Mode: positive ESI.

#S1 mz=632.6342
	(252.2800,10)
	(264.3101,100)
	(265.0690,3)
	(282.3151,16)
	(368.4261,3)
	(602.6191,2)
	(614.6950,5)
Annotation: The ion is C42H82NO2+. A better scan would help confirm this. Much of the strong signal is not assigned to this ion. Retention time: 2125 s.

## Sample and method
Source: Homo sapiens
Mass spectrometer: Orbitrap Eclipse
This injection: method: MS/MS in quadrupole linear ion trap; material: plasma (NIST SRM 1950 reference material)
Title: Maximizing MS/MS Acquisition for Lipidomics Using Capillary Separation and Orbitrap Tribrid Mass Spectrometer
Tags: lipidomics, nanoLC, tribrid instrument
Accession: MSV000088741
